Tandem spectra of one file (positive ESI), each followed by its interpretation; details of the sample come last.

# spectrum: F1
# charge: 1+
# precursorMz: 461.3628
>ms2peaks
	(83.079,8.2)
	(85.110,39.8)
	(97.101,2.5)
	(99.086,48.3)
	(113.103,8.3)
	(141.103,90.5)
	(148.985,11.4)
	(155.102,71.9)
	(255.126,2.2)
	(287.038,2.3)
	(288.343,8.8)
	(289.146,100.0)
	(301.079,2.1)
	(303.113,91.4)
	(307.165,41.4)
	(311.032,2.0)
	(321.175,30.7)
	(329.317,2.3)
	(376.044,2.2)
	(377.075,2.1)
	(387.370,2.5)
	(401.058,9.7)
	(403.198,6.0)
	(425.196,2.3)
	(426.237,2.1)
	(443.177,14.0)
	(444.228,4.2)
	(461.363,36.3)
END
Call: The ion is C29H49O4+. A better scan would help confirm this. Much of the strong signal is not assigned to this ion. Eluted at 25.2 min.

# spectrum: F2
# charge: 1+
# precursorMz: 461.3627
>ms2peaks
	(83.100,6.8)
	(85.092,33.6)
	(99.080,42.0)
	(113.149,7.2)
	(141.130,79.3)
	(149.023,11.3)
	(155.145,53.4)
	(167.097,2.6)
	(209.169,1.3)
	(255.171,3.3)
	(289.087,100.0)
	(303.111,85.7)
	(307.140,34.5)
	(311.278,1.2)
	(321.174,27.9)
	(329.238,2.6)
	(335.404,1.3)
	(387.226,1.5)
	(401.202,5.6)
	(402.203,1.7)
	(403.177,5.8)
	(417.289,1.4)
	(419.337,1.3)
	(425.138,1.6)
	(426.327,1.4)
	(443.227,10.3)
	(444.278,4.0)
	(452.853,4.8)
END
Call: The ion is C29H49O4+. A better scan would help confirm this. Much of the strong signal is not assigned to this ion. Eluted at 25.6 min.

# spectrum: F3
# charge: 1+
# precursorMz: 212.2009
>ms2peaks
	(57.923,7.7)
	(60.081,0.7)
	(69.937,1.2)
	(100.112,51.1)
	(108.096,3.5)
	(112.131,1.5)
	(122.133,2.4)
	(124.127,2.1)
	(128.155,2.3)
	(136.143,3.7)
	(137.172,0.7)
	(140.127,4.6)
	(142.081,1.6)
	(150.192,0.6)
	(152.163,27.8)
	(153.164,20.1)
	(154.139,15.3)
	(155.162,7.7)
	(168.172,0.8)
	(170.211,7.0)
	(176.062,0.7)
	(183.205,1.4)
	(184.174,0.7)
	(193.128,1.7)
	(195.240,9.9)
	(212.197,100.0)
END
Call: Fragments with one fitting formula: 153.164 C11H21+, 100.112 C6H14N+. Formula: undetermined. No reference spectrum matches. Eluted at 25.2 min.

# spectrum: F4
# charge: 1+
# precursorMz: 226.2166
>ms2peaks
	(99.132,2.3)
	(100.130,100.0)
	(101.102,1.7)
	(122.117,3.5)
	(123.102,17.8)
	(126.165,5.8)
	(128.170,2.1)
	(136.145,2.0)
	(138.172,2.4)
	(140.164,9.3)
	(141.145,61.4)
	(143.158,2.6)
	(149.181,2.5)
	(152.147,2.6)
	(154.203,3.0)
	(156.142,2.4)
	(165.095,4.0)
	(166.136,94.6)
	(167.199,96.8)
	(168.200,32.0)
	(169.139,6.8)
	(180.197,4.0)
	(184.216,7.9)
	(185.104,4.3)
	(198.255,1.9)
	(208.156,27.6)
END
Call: Best ion formula, uncertain: C14H28NO+. A better scan would help confirm this. Eluted at 25.2 min.

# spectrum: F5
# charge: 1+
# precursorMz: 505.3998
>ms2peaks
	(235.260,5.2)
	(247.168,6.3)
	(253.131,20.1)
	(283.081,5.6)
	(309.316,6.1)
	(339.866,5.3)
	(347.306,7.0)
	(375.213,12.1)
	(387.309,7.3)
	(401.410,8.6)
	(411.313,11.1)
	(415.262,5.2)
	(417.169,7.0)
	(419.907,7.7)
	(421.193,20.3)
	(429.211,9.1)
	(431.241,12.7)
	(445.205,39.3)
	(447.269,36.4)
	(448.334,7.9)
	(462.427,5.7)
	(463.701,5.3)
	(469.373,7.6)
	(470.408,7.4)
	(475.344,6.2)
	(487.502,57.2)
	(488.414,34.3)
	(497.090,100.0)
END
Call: Best ion formula, uncertain: C30H53N2O4+. A better scan would help confirm this. Much of the strong signal is not assigned to this ion. Eluted at 25.1 min.

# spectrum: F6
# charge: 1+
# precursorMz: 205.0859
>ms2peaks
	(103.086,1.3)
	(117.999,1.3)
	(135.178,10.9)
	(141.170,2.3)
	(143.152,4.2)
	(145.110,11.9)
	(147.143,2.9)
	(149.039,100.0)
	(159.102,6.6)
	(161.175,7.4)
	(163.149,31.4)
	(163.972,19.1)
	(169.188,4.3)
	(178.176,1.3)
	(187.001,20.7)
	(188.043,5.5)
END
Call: The ion is C12H13O3+. Eluted at 25.3 min.

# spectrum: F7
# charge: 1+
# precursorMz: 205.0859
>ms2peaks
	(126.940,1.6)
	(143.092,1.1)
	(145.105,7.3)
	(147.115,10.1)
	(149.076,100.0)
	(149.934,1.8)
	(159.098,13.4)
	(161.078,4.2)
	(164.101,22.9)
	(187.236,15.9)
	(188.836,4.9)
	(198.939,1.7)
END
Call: Best ion formula, uncertain: C12H13O3+. A better scan would help confirm this. Much of the strong signal is not assigned to this ion. Eluted at 25.6 min.

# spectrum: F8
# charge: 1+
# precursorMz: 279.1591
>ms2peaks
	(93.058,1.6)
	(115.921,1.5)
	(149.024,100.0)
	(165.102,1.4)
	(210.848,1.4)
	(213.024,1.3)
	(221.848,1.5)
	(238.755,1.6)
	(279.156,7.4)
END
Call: Likely formula C16H22O4 ([M+H]+, ion C16H23O4+). Likely class: Benzene and substituted derivatives. Eluted at 25.6 min.
Chance of each structure for C16H22O4 [M+H]+: 0.30 Diisobutyl phthalate, CC(C)COC(=O)c1ccccc1C(=O)OCC(C)C | 0.07 Dibutyl phthalate, CCCCOC(=O)c1ccccc1C(=O)OCCCC | 0.06 Octyl hydrogen phthalate, CCCCCCCCOC(=O)c1ccccc1C(=O)O | 0.57 not listed
Fragment ions: 279.156: precursor | 149.024: C8H5O3+

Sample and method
MS platform: LTQ Velos ETD
This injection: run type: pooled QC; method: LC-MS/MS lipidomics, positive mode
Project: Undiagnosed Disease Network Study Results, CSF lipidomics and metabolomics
